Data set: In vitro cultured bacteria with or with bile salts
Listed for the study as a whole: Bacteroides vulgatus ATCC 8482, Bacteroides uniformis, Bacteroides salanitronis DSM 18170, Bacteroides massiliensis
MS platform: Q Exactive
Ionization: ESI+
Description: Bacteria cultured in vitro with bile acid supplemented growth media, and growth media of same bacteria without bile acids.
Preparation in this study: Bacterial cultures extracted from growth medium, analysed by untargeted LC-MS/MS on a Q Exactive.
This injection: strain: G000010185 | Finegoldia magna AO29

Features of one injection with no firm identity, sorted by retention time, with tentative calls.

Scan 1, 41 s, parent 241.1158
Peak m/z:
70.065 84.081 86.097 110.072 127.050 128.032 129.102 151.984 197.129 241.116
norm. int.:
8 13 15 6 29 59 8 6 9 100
C9H18N2NaO4+; most likely C9H18N2O4 as [M+Na]+. No structure assigned. Likely class: Carboxylic acids and derivatives.
Peaks:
70.065: C4H8N+ loss of C5H10NNaO4
84.081: C5H10N+ loss of C4H8NNaO4
86.097: C5H12N+ loss of C4H6NNaO4
127.050: C5H7N2O2+ loss of C4H11NaO2
128.032: C3H7NNaO3+ loss of C6H11NO
129.102: C6H13N2O+ loss of C3H5NaO3
241.116: C9H18N2NaO4+ (precursor)

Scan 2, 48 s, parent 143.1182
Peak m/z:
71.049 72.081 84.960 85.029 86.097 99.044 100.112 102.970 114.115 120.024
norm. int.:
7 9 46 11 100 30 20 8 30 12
Best ion formula, uncertain: C7H15N2O+. May be an in-source fragment.
Peaks:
71.049: C4H7O+ loss of C3H8N2
72.081: C4H10N+ loss of C3H5NO
86.097: C5H12N+ loss of C2H3NO
100.112: C6H14N+ loss of HNCO

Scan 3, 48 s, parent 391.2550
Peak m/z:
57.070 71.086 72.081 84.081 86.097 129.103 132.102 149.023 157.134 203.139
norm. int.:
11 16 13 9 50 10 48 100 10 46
By mass alone: 157.134 C8H17N2O+, 132.102 C6H14NO2+, 129.103 C6H13N2O+, 86.097 C5H12N+, 84.081 C5H10N+, 72.081 C4H10N+, 71.086 C5H11+, 57.070 C4H9+. Possible markers: 86.097 (leucine or isoleucine immonium). Formula: undetermined. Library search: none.

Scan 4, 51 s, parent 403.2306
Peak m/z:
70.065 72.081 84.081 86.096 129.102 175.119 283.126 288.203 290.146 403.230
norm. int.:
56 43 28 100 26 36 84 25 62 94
[M+H]+ of C16H30N6O6; a weak lead is Asp-Ile-Arg, CCC(C)C(NC(=O)C(N)CC(=O)O)C(=O)NC(CCCN=C(N)N)C(=O)O or something close to it. Likely class: Polypeptides.
Peaks:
70.065: C4H8N+
72.081: C4H10N+
84.081: C5H10N+
86.096: C5H12N+
129.102: C6H13N2O+
175.119: C6H15N4O2+
288.203: C12H26N5O3+ loss of C4H5NO3
290.146: C10H20N5O5+ loss of C6H11NO
403.230: C16H31N6O6+ (precursor)

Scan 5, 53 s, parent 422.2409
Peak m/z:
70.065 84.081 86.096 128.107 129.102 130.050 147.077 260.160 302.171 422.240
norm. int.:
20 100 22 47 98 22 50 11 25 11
C20H32N5O5+; most likely C20H31N5O5 as [M+H]+. No structure assigned.
Peaks:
70.065: C4H8N+
84.081: C5H10N+
86.096: C5H12N+
128.107: C7H14NO+
129.102: C6H13N2O+
130.050: C5H8NO3+
147.077: C5H11N2O3+
260.160: C11H22N3O4+ loss of C9H10N2O
302.171: C13H24N3O5+ loss of C7H8N2
422.240: C20H32N5O5+ (precursor)

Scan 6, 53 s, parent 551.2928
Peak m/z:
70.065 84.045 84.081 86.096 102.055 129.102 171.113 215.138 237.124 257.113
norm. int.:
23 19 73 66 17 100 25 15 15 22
By mass alone: 171.113 C8H15N2O2+, 129.102 C6H13N2O+, 102.055 C4H8NO2+, 86.096 C5H12N+, 84.081 C5H10N+, 84.045 C4H6NO+, 70.065 C4H8N+. Possible markers: 86.096 (leucine or isoleucine immonium), 84.081 (lysine or pipecolate immonium), 84.045 (glutamate or glutamine fragment). Formula candidates: C23H43N4O11+, score 0.11. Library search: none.

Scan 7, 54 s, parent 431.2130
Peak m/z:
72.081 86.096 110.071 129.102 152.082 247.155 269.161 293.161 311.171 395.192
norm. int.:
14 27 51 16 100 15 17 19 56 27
C18H31N4O8+; most likely C18H30N4O8 as [M+H]+. No structure assigned.
Ranked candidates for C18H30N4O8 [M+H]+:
CC(C)CC(NC(=O)C(Cc1c[nH]cn1)NCC1(O)OC(CO)C(O)C1O)C(=O)O (in silico), p=0.06
CC(C)CC(NC(=O)C(Cc1cnc[nH]1)NC1OC(CO)C(O)C(O)C1O)C(=O)O, p=0.05
CCC(C)C(NC(=O)C(Cc1c[nH]cn1)NCC1(O)OC(CO)C(O)C1O)C(=O)O (in silico), p=0.03
something else, p=0.86
Peaks:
72.081: C4H10N+
86.096: C5H12N+
110.071: C5H8N3+
129.102: C6H13N2O+
152.082: C7H10N3O+
247.155: C13H19N4O+ loss of C5H12O7
269.161: C12H21N4O3+ loss of C6H10O5
293.161: C14H21N4O3+ loss of C4H10O5
395.192: C18H27N4O6+ loss of 2 H2O

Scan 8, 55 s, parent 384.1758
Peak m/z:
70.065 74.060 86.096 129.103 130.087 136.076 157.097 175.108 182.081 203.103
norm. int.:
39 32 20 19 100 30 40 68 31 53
Likely Thr-Thr-Tyr, CC(O)C(N)C(=O)NC(C(=O)NC(Cc1ccc(O)cc1)C(=O)O)C(C)O or a close isomer (C17H25N3O7, [M+H]+).
Ranked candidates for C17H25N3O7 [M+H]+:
Thr-Thr-Tyr, CC(O)C(N)C(=O)NC(C(=O)NC(Cc1ccc(O)cc1)C(=O)O)C(C)O, p=0.72
something else, p=0.28
Peaks:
70.065: C4H8N+
74.060: C3H8NO+
86.096: C5H12N+
129.103: C6H13N2O+
130.087: C6H12NO2+
136.076: C8H10NO+
157.097: C7H13N2O2+
175.108: C7H15N2O3+
182.081: C9H12NO3+
203.103: C8H15N2O4+ loss of C9H11NO3

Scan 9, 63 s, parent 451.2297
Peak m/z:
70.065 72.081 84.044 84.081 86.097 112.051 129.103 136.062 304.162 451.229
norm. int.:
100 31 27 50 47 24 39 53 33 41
[M+H]+ of C20H30N6O6; a weak lead is Arg-Glu-Phe, NC(N)=NCCCC(N)C(=O)NC(CCC(=O)O)C(=O)NC(Cc1ccccc1)C(=O)O or something close to it.
Ranked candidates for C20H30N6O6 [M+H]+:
Arg-Glu-Phe, NC(N)=NCCCC(N)C(=O)NC(CCC(=O)O)C(=O)NC(Cc1ccccc1)C(=O)O, p=0.32
something else, p=0.68
Peaks:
70.065: C4H8N+
72.081: C4H10N+
84.044: C4H6NO+
84.081: C5H10N+
86.097: C5H12N+
112.051: C4H6N3O+
129.103: C6H13N2O+
136.062: C5H6N5+
304.162: C11H22N5O5+ loss of C9H9NO
451.229: C20H31N6O6+ (precursor)

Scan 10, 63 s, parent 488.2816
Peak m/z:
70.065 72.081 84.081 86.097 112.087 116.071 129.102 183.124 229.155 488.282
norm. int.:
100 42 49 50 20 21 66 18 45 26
By mass alone: 129.102 C6H13N2O+, 116.071 C5H10NO2+, 112.087 C5H10N3+, 86.097 C5H12N+, 84.081 C5H10N+, 72.081 C4H10N+, 70.065 C4H8N+. Possible markers: 86.097 (leucine or isoleucine immonium), 84.081 (lysine or pipecolate immonium), 70.065 (proline immonium). Formula: undetermined. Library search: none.

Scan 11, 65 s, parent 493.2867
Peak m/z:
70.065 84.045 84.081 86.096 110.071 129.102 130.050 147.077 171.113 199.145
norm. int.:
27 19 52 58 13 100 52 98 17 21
By mass alone: 171.113 C8H15N2O2+, 147.077 C5H11N2O3+, 130.050 C5H8NO3+, 129.102 C6H13N2O+, 110.071 C5H8N3+, 86.096 C5H12N+, 84.081 C5H10N+, 84.045 C4H6NO+, 70.065 C4H8N+. Possible markers: 86.096 (leucine or isoleucine immonium), 84.081 (lysine or pipecolate immonium), 84.045 (glutamate or glutamine fragment). Formula candidates: C21H41N4O9+, score 0.40. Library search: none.

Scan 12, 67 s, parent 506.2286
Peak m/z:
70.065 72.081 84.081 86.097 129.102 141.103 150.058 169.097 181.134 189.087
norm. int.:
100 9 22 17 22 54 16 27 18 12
C20H36N5O8S+; most likely C20H35N5O8S as [M+H]+. No structure assigned.
Ranked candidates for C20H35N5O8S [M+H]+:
CSCCC(NC(=O)C(NC(=O)C(CO)NC(=O)C1CCCN1C(=O)C(C)N)C(C)O)C(=O)O (in silico), p=0.19
something else, p=0.81
Peaks:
70.065: C4H8N+
72.081: C4H10N+
84.081: C5H10N+
86.097: C5H12N+
129.102: C6H13N2O+
141.103: C7H13N2O+
150.058: C5H12NO2S+
169.097: C8H13N2O2+
181.134: C10H17N2O+
189.087: C7H13N2O4+

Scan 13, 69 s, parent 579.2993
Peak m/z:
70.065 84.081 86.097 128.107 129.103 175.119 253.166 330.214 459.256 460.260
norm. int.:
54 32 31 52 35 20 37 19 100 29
By mass alone: 129.103 C6H13N2O+, 128.107 C7H14NO+, 86.097 C5H12N+, 84.081 C5H10N+, 70.065 C4H8N+. Possible markers: 86.097 (leucine or isoleucine immonium), 84.081 (lysine or pipecolate immonium), 70.065 (proline immonium). Formula: undetermined. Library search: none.

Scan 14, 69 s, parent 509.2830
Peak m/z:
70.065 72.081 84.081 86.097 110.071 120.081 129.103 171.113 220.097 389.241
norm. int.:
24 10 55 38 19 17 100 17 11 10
By mass alone: 171.113 C8H15N2O2+, 129.103 C6H13N2O+, 120.081 C8H10N+, 110.071 C5H8N3+, 86.097 C5H12N+, 84.081 C5H10N+, 72.081 C4H10N+, 70.065 C4H8N+. Possible markers: 120.081 (phenylalanine immonium), 110.071 (histidine immonium), 86.097 (leucine or isoleucine immonium). Formula: undetermined. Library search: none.

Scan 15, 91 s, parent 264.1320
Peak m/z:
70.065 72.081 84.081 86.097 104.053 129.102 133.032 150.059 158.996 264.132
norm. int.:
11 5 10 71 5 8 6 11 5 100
Best ion formula, uncertain: C11H19N3NaO3+. This ion alone may not settle the call.
Peaks:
70.065: C4H8N+ loss of C7H11N2NaO3
72.081: C4H10N+ loss of C7H9N2NaO3
84.081: C5H10N+ loss of C6H9N2NaO3
86.097: C5H12N+ loss of C6H7N2NaO3
129.102: C6H13N2O+ loss of C5H6NNaO2
264.132: C11H19N3NaO3+ (precursor)

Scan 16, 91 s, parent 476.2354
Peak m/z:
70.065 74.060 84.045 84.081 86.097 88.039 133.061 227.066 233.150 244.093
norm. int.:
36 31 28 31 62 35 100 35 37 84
C19H34N5O9+; most likely C19H33N5O9 as [M+H]+. No structure assigned.
Peaks:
70.065: C4H8N+
74.060: C3H8NO+
84.045: C4H6NO+
84.081: C5H10N+
86.097: C5H12N+
88.039: C3H6NO2+
133.061: C4H9N2O3+
227.066: C9H11N2O5+
233.150: C10H21N2O4+
244.093: C9H14N3O5+

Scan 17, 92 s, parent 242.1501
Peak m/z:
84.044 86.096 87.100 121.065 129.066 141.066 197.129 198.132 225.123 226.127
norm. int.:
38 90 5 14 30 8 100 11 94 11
[M+H]+ of C11H19N3O3; a weak lead is CC(C)CC1NC(=O)C(CCC(N)=O)NC1=O or something close to it. Likely class: Carboxylic acids and derivatives.
Ranked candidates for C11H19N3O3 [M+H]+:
CC(C)CC1NC(=O)C(CCC(N)=O)NC1=O, p=0.63
3-(5-butan-2-yl-3,6-dioxopiperazin-2-yl)propanamide, CCC(C)C1NC(=O)C(CCC(N)=O)NC1=O (in silico), p=0.03
something else, p=0.34
Peaks:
84.044: C4H6NO+ loss of C7H14N2O2
86.096: C5H12N+ loss of C6H8N2O3
121.065: C8H9O+ loss of C3H11N3O2
129.066: C5H9N2O2+ loss of C6H11NO
141.066: C6H9N2O2+ loss of C5H11NO
197.129: C10H17N2O2+ loss of CH3NO
225.123: C11H17N2O3+ loss of NH3

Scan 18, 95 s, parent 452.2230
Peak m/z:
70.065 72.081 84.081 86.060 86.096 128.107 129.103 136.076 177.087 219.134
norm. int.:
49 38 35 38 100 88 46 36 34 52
By mass alone: 136.076 C8H10NO+, 129.103 C6H13N2O+, 128.107 C7H14NO+, 86.096 C5H12N+, 86.060 C4H8NO+, 84.081 C5H10N+, 72.081 C4H10N+, 70.065 C4H8N+. Possible markers: 136.076 (tyrosine immonium), 86.096 (leucine or isoleucine immonium), 84.081 (lysine or pipecolate immonium). Formula: undetermined. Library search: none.

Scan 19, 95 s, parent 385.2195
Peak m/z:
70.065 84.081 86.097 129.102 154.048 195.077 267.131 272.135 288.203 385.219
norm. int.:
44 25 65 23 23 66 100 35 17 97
Best ion formula, uncertain: C16H29N6O5+.
Peaks:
70.065: C4H8N+
84.081: C5H10N+
86.097: C5H12N+
129.102: C6H13N2O+
195.077: C9H11N2O3+ loss of C7H18N4O2
272.135: C10H18N5O4+ loss of C6H11NO
288.203: C12H26N5O3+ loss of C4H3NO2
385.219: C16H29N6O5+ (precursor)

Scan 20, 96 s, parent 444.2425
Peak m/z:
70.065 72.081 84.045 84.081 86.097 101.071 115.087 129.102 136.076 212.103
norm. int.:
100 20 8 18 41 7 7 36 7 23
By mass alone: 136.076 C8H10NO+, 129.102 C6H13N2O+, 115.087 C5H11N2O+, 101.071 C4H9N2O+, 86.097 C5H12N+, 84.081 C5H10N+, 84.045 C4H6NO+, 72.081 C4H10N+, 70.065 C4H8N+. Possible markers: 86.097 (leucine or isoleucine immonium), 84.081 (lysine or pipecolate immonium), 70.065 (proline immonium). Formula: undetermined. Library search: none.

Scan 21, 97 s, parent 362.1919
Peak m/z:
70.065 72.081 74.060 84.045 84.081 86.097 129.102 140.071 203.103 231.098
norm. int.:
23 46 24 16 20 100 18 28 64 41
[M+H]+ of C15H27N3O7; a weak lead is Thr-Glu-Ile, CCC(C)C(NC(=O)C(CCC(=O)O)NC(=O)C(N)C(C)O)C(=O)O or something close to it.
Ranked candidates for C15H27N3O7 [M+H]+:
Thr-Glu-Leu, CC(C)CC(NC(=O)C(CCC(=O)O)NC(=O)C(N)C(C)O)C(=O)O, p=0.25
Thr-Glu-Ile, CCC(C)C(NC(=O)C(CCC(=O)O)NC(=O)C(N)C(C)O)C(=O)O, p=0.09
something else, p=0.66
Peaks:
70.065: C4H8N+
72.081: C4H10N+
74.060: C3H8NO+
84.045: C4H6NO+
84.081: C5H10N+
86.097: C5H12N+
129.102: C6H13N2O+
140.071: C7H10NO2+
203.103: C8H15N2O4+ loss of C7H13NO3
231.098: C9H15N2O5+ loss of C6H13NO2

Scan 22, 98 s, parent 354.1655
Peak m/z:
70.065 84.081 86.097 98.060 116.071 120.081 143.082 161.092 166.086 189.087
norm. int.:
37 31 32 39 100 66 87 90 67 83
Likely Ser-Thr-Phe, CC(O)C(NC(=O)C(N)CO)C(=O)NC(Cc1ccccc1)C(=O)O or a close isomer (C16H23N3O6, [M+H]+).
Ranked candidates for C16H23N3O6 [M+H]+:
Ser-Thr-Phe, CC(O)C(NC(=O)C(N)CO)C(=O)NC(Cc1ccccc1)C(=O)O, p=0.73
something else, p=0.27
Peaks:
70.065: C4H8N+
84.081: C5H10N+
86.097: C5H12N+
98.060: C5H8NO+
116.071: C5H10NO2+
120.081: C8H10N+
143.082: C6H11N2O2+
161.092: C6H13N2O3+ loss of C10H11NO3
166.086: C9H12NO2+ loss of C7H12N2O4
189.087: C7H13N2O4+ loss of C9H11NO2

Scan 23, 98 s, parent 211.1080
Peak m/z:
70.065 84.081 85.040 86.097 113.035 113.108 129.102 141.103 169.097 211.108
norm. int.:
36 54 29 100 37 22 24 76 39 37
Best ion formula, uncertain: C10H15N2O3+.
Peaks:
70.065: C4H8N+ loss of C6H7NO3
84.081: C5H10N+ loss of C5H5NO3
85.040: C3H5N2O+ loss of C7H10O2
86.097: C5H12N+ loss of C5H3NO3
113.035: C4H5N2O2+ loss of C6H10O
113.108: C6H13N2+ loss of C4H2O3
129.102: C6H13N2O+ loss of C4H2O2
141.103: C7H13N2O+ loss of C3H2O2
169.097: C8H13N2O2+ loss of C2H2O
211.108: C10H15N2O3+ (precursor)

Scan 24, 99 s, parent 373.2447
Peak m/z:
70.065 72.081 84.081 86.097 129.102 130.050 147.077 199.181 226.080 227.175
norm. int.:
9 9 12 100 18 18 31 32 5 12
[M+H]+ of C17H32N4O5; a weak lead is Ile-Ile-Gln, CCC(C)C(N)C(=O)NC(C(=O)NC(CCC(N)=O)C(=O)O)C(C)CC or something close to it.
Ranked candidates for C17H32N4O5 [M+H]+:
Ile-Ile-Gln, CCC(C)C(N)C(=O)NC(C(=O)NC(CCC(N)=O)C(=O)O)C(C)CC, p=0.12
Ile-Leu-Gln, CCC(C)C(N)C(=O)NC(CC(C)C)C(=O)NC(CCC(N)=O)C(=O)O, p=0.04
Leu-Leu-Gln, CC(C)CC(N)C(=O)NC(CC(C)C)C(=O)NC(CCC(N)=O)C(=O)O, p=0.03
something else, p=0.81
Peaks:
70.065: C4H8N+
72.081: C4H10N+
84.081: C5H10N+
86.097: C5H12N+
129.102: C6H13N2O+
130.050: C5H8NO3+
147.077: C5H11N2O3+
199.181: C11H23N2O+ loss of C6H10N2O4
227.175: C12H23N2O2+ loss of C5H10N2O3

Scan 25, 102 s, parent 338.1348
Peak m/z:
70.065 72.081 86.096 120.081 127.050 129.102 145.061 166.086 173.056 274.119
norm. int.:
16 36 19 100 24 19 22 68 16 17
Likely Gly-Asp-Phe, NCC(=O)NC(CC(=O)O)C(=O)NC(Cc1ccccc1)C(=O)O or a close isomer (C15H19N3O6, [M+H]+).
Ranked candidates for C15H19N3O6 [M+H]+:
Gly-Asp-Phe, NCC(=O)NC(CC(=O)O)C(=O)NC(Cc1ccccc1)C(=O)O, p=0.71
something else, p=0.29
Peaks:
70.065: C4H8N+
72.081: C4H10N+
86.096: C5H12N+
120.081: C8H10N+
127.050: C5H7N2O2+
129.102: C6H13N2O+
145.061: C5H9N2O3+ loss of C10H11NO3
166.086: C9H12NO2+ loss of C6H8N2O4
173.056: C6H9N2O4+ loss of C9H11NO2
274.119: C14H16N3O3+ loss of CH2O2 + H2O

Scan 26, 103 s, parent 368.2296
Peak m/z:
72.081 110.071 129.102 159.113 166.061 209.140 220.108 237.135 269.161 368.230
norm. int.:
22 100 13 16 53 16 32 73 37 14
[M+H]+ of C17H29N5O4; a weak lead is CC(C)CC(NC(=O)C(Cc1cnc[nH]1)NC(=O)C(N)C(C)C)C(=O)O or something close to it. Likely class: Polypeptides.
Ranked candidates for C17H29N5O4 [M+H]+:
CCC(C)C(NC(=O)C(Cc1cnc[nH]1)NC(=O)C(N)C(C)C)C(=O)O, p=0.12
CC(C)CC(NC(=O)C(Cc1cnc[nH]1)NC(=O)C(N)C(C)C)C(=O)O, p=0.12
something else, p=0.76
Peaks:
72.081: C4H10N+
110.071: C5H8N3+
129.102: C6H13N2O+
159.113: C7H15N2O2+
166.061: C7H8N3O2+
209.140: C10H17N4O+ loss of C7H13NO3
220.108: C11H14N3O2+ loss of C6H16N2O2
237.135: C11H17N4O2+ loss of C6H13NO2
269.161: C12H21N4O3+ loss of C5H9NO
368.230: C17H30N5O4+ (precursor)

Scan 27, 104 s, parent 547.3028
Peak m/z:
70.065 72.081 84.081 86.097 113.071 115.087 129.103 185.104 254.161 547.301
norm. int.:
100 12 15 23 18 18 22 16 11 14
By mass alone: 129.103 C6H13N2O+, 115.087 C5H11N2O+, 113.071 C5H9N2O+, 86.097 C5H12N+, 84.081 C5H10N+, 72.081 C4H10N+, 70.065 C4H8N+. Possible markers: 86.097 (leucine or isoleucine immonium), 84.081 (lysine or pipecolate immonium), 70.065 (proline immonium). Formula: undetermined. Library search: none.

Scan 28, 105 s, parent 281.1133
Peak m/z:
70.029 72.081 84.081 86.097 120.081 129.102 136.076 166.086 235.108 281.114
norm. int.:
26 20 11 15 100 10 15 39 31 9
Likely Asp-Phe, NC(CC(=O)O)C(=O)NC(Cc1ccccc1)C(=O)O or a close isomer (C13H16N2O5, [M+H]+). Likely class: Carboxylic acids and derivatives.
Ranked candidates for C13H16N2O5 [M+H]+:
Asp-Phe, NC(CC(=O)O)C(=O)NC(Cc1ccccc1)C(=O)O, p=0.71
beta-aspartyl-phenylalanine, NC(CC(=O)NC(Cc1ccccc1)C(=O)O)C(=O)O, p=0.09
something else, p=0.20
Peaks:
70.029: C3H4NO+
72.081: C4H10N+
84.081: C5H10N+ loss of C8H7NO5
86.097: C5H12N+ loss of C8H5NO5
120.081: C8H10N+ loss of C5H7NO5
129.102: C6H13N2O+ loss of C7H4O4
136.076: C8H10NO+ loss of C5H7NO4
166.086: C9H12NO2+ loss of C4H5NO3
235.108: C12H15N2O3+ loss of CH2O2
281.114: C13H17N2O5+ (precursor)

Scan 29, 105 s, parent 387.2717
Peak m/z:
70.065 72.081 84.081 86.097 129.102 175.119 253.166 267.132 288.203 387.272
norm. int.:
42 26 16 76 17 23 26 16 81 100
[M+H]+ of C17H34N6O4; a weak lead is Ile-Arg-Val, CCC(C)C(N)C(=O)NC(CCCN=C(N)N)C(=O)NC(C(=O)O)C(C)C or something close to it.
Peaks:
70.065: C4H8N+
72.081: C4H10N+
84.081: C5H10N+
86.097: C5H12N+
129.102: C6H13N2O+
175.119: C6H15N4O2+
253.166: C12H21N4O2+ loss of C5H14N2O2
288.203: C12H26N5O3+ loss of C5H9NO
387.272: C17H35N6O4+ (precursor)

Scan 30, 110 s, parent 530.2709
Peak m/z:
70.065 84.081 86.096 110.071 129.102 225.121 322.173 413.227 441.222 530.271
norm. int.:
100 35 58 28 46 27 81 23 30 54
C23H37N7NaO6+; most likely C23H37N7O6 as [M+Na]+. No structure assigned. This ion alone may not settle the call.
Peaks:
70.065: C4H8N+
84.081: C5H10N+
86.096: C5H12N+
110.071: C5H8N3+
129.102: C6H13N2O+
225.121: C9H18N2NaO3+
413.227: C19H30N6NaO3+ loss of C4H7NO3
441.222: C20H30N6NaO4+ loss of C3H7NO2
530.271: C23H37N7NaO6+ (precursor)

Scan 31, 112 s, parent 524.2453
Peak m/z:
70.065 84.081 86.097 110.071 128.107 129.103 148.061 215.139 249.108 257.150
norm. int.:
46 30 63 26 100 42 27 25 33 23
By mass alone: 148.061 C5H10NO4+, 129.103 C6H13N2O+, 128.107 C7H14NO+, 110.071 C5H8N3+, 86.097 C5H12N+, 84.081 C5H10N+, 70.065 C4H8N+. Possible markers: 110.071 (histidine immonium), 86.097 (leucine or isoleucine immonium), 84.081 (lysine or pipecolate immonium). Formula candidates: C21H38N3O12+, score 0.28. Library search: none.

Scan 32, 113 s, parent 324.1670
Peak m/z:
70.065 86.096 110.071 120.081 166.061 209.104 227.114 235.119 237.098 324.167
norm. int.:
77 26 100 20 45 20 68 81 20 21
C14H22N5O4+; most likely C14H21N5O4 as [M+H]+. No structure assigned.
Ranked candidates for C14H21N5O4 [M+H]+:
CC(NC(=O)C(Cc1cnc[nH]1)NC(=O)C1CCCN1)C(=O)O, p=0.06
CC(NC(=O)C1CCCN1C(=O)C(N)Cc1cnc[nH]1)C(=O)O, p=0.05
something else, p=0.89
Peaks:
70.065: C4H8N+
86.096: C5H12N+
110.071: C5H8N3+
120.081: C8H10N+
166.061: C7H8N3O2+ loss of C7H14N2O2
209.104: C9H13N4O2+ loss of C5H9NO2
227.114: C9H15N4O3+ loss of C5H7NO
235.119: C11H15N4O2+ loss of C3H7NO2
237.098: C10H13N4O3+ loss of C4H9NO
324.167: C14H22N5O4+ (precursor)

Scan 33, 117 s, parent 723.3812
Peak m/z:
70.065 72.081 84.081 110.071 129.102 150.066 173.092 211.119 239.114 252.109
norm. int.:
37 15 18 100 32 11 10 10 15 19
By mass alone: 173.092 C7H13N2O3+, 129.102 C6H13N2O+, 110.071 C5H8N3+, 84.081 C5H10N+, 72.081 C4H10N+, 70.065 C4H8N+. Possible markers: 110.071 (histidine immonium), 84.081 (lysine or pipecolate immonium), 70.065 (proline immonium). Formula: undetermined. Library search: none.

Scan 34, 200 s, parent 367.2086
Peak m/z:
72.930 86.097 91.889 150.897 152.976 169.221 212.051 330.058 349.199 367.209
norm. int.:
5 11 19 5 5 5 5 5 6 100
Precursor loses H2O to 349.199. By mass alone: 86.097 C5H12N+. Possible markers: 86.097 (leucine or isoleucine immonium). Formula: undetermined. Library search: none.
